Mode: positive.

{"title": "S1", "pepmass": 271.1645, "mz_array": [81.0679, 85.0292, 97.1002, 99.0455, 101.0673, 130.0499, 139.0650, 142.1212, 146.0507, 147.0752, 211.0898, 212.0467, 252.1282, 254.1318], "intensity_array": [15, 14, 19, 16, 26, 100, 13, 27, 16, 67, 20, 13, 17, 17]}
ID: Best ion formula, uncertain: C13H23N2O4+. Eluted at 3.6 min.

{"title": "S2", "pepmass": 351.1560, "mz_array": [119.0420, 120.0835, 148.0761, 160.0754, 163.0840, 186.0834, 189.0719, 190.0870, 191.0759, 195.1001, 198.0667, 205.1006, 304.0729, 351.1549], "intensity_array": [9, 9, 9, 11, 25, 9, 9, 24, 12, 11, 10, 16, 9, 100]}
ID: Best ion formula, uncertain: C17H23N2O6+. A better scan would help confirm this. Eluted at 3.6 min.

{"title": "S3", "pepmass": 650.2055, "mz_array": [184.0724, 269.0214, 284.9377, 289.0826, 306.9004, 317.0983, 324.0027, 474.1724, 475.1747, 476.1760, 510.9033, 562.0425, 595.9481, 650.2052], "intensity_array": [7, 15, 5, 5, 5, 5, 5, 100, 34, 10, 5, 6, 5, 63], "annotation": ["", "", "", "", "", "C21H17OS+", "", "C28H28NO4S+", "", "", "", "", "", "C34H36NO10S+ precursor"]}
ID: C34H36NO10S+; most likely C34H35NO10S as [M+H]+. No structure assigned. Eluted at 3.6 min.
Ranked candidates for C34H35NO10S [M+H]+: 0.39 O=C(c1ccc(OCCN2CCCCC2)cc1)c1c(-c2ccc(O)cc2)sc2cc(OC3OC(C(=O)O)C(O)C(O)C3O)ccc12; 0.11 O=C(c1ccc(OCCN2CCCCC2)cc1)c1c(-c2ccc(OC3OC(C(=O)O)C(O)C(O)C3O)cc2)sc2cc(O)ccc12; 0.04 O=C(c1ccc(OCCN2CCCCC2)cc1)c1c(-c2ccc(O)cc2)sc2ccc(OC3OC(C(=O)O)C(O)C(O)C3O)cc12; 0.46 something else

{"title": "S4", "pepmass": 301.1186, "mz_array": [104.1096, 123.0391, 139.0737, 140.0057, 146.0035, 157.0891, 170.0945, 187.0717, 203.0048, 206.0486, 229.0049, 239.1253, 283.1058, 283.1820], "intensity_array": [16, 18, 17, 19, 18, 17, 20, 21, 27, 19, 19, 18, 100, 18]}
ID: Best ion formula, uncertain: C16H17N2O4+. A better scan would help confirm this. Some main peaks are unassigned, so the spectrum may be mixed. Eluted at 3.6 min.

{"title": "S5", "pepmass": 183.1490, "mz_array": [85.0229, 98.9365, 111.9493, 113.9625, 129.9636, 141.9554, 145.9306, 149.9860, 156.1375, 157.1465, 158.0513, 159.9691, 172.9560, 183.1476], "intensity_array": [7, 7, 6, 15, 7, 15, 7, 7, 100, 8, 6, 15, 6, 21], "annotation": ["", "", "", "", "", "", "", "", "C9H18NO+", "", "", "", "", "C10H19N2O+ precursor"]}
ID: Best ion formula, uncertain: C10H19N2O+. Eluted at 3.7 min.

{"title": "S6", "pepmass": 286.2019, "mz_array": [85.0282, 86.0299, 97.1072, 131.0853, 197.9195, 209.9676, 220.8823, 227.1290, 228.1364, 234.9043, 239.0365, 250.9606, 275.2327, 286.2016], "intensity_array": [67, 3, 2, 2, 3, 4, 3, 15, 3, 2, 3, 3, 3, 100], "annotation": ["C4H5O2+", "", "", "", "", "", "", "", "", "", "", "", "", "C15H28NO4+ precursor"]}
ID: The ion is C15H28NO4+. A better scan would help confirm this. Eluted at 3.7 min.

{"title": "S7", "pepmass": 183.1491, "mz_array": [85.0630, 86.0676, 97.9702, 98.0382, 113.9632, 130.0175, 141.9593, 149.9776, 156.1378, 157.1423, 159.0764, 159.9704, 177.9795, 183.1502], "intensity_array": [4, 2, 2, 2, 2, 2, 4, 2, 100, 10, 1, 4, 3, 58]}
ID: Precursor loses HCN to 156.1378. Low-mass fragments fit 156.1378 C9H18NO+. Ranked ion formulas (unconfirmed): C10H19N2O+ (28% of fragment height). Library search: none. Eluted at 3.8 min.

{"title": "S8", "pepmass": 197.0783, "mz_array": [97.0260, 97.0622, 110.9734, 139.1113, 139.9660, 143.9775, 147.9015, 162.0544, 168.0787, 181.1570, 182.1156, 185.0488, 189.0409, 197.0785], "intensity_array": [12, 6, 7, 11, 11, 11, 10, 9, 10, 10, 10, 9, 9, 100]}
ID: The ion is C8H14NaO4+. Another ion of the same compound would help confirm this. Eluted at 3.8 min.

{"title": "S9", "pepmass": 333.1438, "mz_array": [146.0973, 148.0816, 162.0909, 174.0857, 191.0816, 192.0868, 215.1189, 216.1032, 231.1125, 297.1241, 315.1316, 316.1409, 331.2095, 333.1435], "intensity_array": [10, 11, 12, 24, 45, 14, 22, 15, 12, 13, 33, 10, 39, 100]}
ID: Best ion formula, uncertain: C17H21N2O5+. A better scan would help confirm this. Eluted at 3.9 min.

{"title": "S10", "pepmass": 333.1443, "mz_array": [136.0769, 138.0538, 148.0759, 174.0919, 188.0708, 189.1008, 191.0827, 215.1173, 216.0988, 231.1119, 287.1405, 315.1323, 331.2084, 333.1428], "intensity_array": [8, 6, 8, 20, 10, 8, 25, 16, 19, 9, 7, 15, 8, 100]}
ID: Best ion formula, uncertain: C17H21N2O5+. A better scan would help confirm this. Eluted at 3.9 min.

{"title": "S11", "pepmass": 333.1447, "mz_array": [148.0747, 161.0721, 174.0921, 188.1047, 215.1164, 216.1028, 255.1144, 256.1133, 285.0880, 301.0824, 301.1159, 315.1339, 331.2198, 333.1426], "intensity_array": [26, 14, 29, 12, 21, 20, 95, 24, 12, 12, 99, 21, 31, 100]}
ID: Best ion formula, uncertain: C17H21N2O5+. A better scan would help confirm this. Eluted at 3.9 min.

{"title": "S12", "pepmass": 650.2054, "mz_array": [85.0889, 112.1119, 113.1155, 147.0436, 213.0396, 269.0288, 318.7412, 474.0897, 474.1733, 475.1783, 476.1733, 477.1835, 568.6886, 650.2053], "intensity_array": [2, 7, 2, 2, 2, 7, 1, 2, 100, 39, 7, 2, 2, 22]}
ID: Precursor loses C6H8O6 to 474.1733. Low-mass fragments fit 112.1119 C7H14N+. Formula: undetermined. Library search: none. Eluted at 4.0 min.

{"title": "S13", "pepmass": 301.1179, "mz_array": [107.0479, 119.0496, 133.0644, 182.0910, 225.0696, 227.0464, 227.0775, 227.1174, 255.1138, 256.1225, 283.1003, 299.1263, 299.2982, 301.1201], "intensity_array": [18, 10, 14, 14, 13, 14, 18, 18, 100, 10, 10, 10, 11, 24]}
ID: C16H17N2O4+; most likely C16H16N2O4 as [M+H]+. No structure assigned. Eluted at 4.0 min.

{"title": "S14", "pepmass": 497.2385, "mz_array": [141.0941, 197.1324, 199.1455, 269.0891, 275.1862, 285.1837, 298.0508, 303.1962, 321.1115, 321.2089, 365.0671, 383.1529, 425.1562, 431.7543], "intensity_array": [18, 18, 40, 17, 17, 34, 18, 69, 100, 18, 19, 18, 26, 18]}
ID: Best ion formula, uncertain: C25H37O10+. A better scan would help confirm this. Some main peaks are unassigned, so the spectrum may be mixed. Eluted at 4.0 min.

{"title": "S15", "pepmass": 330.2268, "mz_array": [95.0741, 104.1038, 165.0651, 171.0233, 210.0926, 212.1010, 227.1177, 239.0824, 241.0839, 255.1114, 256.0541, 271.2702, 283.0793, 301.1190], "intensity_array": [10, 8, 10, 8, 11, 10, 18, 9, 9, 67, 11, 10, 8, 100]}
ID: Best ion formula, uncertain: C17H32NO5+. A better scan would help confirm this. Some main peaks are unassigned, so the spectrum may be mixed. Eluted at 4.0 min.

{"title": "S16", "pepmass": 650.2055, "mz_array": [104.1051, 112.1113, 156.0827, 184.0736, 187.1274, 269.0279, 331.0490, 333.0597, 474.1730, 475.1776, 476.1777, 477.1778, 539.5859, 650.2090], "intensity_array": [3, 10, 3, 6, 3, 4, 3, 3, 100, 33, 5, 3, 4, 33], "annotation": ["", "C7H14N+", "", "", "", "C11H9O8+", "", "", "C24H28NO9+", "", "", "", "", "C34H36NO10S+ precursor"]}
ID: Best ion formula, uncertain: C34H36NO10S+. Eluted at 4.0 min.
Ranked candidates for C34H35NO10S [M+H]+: 0.11 O=C(c1ccc(OCCN2CCCCC2)cc1)c1c(-c2ccc(O)cc2)sc2cc(OC3OC(C(=O)O)C(O)C(O)C3O)ccc12; 0.06 O=C(c1ccc(OCCN2CCCCC2)cc1)c1c(-c2ccc(OC3OC(C(=O)O)C(O)C(O)C3O)cc2)sc2cc(O)ccc12; 0.83 something else

{"title": "S17", "pepmass": 301.1181, "mz_array": [107.0487, 133.0636, 182.0945, 211.0865, 212.0913, 227.1130, 241.0935, 255.1115, 256.1171, 263.1102, 266.0818, 283.1141, 284.1093, 301.1179], "intensity_array": [17, 15, 10, 19, 15, 15, 11, 100, 22, 16, 12, 13, 13, 40], "annotation": ["C7H7O+", "C9H9O+", "", "C13H11N2O+", "C10H14NO4+", "", "", "C15H15N2O2+", "", "", "", "", "", "C16H17N2O4+ precursor"]}
ID: C16H17N2O4+; most likely C16H16N2O4 as [M+H]+. No structure assigned. Eluted at 4.0 min.

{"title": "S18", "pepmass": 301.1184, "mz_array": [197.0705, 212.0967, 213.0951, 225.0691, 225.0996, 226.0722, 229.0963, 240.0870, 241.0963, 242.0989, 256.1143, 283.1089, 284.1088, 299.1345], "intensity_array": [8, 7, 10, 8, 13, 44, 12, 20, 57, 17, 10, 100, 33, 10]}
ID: Best ion formula, uncertain: C16H17N2O4+. Eluted at 4.0 min.

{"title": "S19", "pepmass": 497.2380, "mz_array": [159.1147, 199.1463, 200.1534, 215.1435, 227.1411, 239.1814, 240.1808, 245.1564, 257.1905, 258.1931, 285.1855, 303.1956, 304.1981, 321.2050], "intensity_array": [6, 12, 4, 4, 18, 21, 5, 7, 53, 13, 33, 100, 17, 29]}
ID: The ion is C25H37O10+. A better scan would help confirm this. Eluted at 4.0 min.

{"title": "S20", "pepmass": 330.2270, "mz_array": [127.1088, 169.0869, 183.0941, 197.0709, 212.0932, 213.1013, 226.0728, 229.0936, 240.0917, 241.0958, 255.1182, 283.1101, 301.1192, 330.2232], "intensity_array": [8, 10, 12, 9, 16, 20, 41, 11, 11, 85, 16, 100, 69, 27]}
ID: Best ion formula, uncertain: C17H32NO5+. Another ion of the same compound would help confirm this. Some main peaks are unassigned, so the spectrum may be mixed. Eluted at 4.0 min.

{"title": "S21", "pepmass": 301.1181, "mz_array": [182.0848, 184.0964, 212.0936, 213.1037, 225.0678, 226.0739, 240.0889, 241.0970, 242.1029, 255.1169, 283.1069, 284.1141, 299.1377, 301.1166], "intensity_array": [7, 9, 8, 16, 13, 18, 7, 38, 7, 12, 100, 15, 10, 24], "annotation": ["", "", "", "", "", "", "", "C14H13N2O2+", "", "", "C16H15N2O3+", "C16H16N2O3+•", "", "C16H17N2O4+ precursor"]}
ID: C16H17N2O4+; most likely C16H16N2O4 as [M+H]+. No structure assigned. Eluted at 4.1 min.

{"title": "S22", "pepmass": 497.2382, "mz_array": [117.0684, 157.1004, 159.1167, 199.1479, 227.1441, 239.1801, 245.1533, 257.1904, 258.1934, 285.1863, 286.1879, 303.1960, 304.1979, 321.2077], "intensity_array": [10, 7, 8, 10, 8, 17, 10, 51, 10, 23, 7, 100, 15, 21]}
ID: The ion is C25H37O10+. A better scan would help confirm this. Eluted at 4.1 min.

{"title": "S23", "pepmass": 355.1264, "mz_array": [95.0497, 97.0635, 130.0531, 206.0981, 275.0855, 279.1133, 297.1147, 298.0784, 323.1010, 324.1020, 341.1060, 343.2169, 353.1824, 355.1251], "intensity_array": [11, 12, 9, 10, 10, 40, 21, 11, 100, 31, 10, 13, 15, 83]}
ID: Best ion formula, uncertain: C17H20N2NaO5+. A better scan would help confirm this. Eluted at 4.1 min.

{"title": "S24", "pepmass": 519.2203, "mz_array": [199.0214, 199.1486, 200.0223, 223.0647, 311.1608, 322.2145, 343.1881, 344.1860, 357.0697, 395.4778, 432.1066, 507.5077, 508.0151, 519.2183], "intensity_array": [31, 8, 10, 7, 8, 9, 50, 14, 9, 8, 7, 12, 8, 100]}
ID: Precursor loses C6H8O6 to 343.1881. Formula: undetermined. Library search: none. Eluted at 4.1 min.

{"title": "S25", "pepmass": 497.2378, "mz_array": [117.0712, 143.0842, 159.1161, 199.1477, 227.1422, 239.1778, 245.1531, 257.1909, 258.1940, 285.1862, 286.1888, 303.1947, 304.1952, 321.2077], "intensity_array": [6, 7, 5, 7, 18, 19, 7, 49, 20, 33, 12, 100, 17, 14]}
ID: Best ion formula, uncertain: C25H37O10+. A better scan would help confirm this. Eluted at 4.1 min.

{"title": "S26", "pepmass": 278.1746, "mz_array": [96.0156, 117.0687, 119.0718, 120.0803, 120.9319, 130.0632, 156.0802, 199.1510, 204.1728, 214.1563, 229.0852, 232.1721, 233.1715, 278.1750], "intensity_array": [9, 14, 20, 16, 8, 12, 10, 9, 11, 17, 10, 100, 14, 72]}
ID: The ion is C16H24NO3+. Eluted at 4.1 min.

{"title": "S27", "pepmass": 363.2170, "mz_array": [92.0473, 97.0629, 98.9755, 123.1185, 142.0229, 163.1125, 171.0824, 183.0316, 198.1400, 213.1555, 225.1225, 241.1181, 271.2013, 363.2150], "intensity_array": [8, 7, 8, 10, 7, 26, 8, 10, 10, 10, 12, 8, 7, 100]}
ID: Best ion formula, uncertain: C21H31O5+. A better scan would help confirm this. Eluted at 4.1 min.

{"title": "S28", "pepmass": 310.2005, "mz_array": [79.0544, 85.0279, 91.0577, 93.0712, 121.1010, 123.0406, 123.1161, 147.0853, 157.0508, 195.1132, 251.0056, 251.1208, 282.1178, 310.2011], "intensity_array": [4, 62, 4, 6, 5, 7, 9, 4, 8, 4, 4, 9, 4, 100], "annotation": ["C6H7+", "C4H5O2+", "", "", "C9H13+", "", "C9H15+", "", "C10H7NO+•", "", "", "", "", "C17H28NO4+ precursor"]}
ID: C17H28NO4+; most likely C17H27NO4 as [M+H]+. No structure assigned. Class: Fatty Acyls. Eluted at 4.1 min.

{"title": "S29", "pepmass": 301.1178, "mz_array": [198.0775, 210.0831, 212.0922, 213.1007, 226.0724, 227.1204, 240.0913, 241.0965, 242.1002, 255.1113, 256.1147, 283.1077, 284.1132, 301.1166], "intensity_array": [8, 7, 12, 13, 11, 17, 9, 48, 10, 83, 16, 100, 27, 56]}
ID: C16H17N2O4+; most likely C16H16N2O4 as [M+H]+. No structure assigned. Eluted at 4.1 min.

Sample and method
Organism or sample type: Homo sapiens
Acquired on: maXis 4G
Preparation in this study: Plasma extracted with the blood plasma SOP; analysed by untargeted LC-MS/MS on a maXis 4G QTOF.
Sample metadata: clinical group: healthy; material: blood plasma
Project: Nobel twin study blood plasma
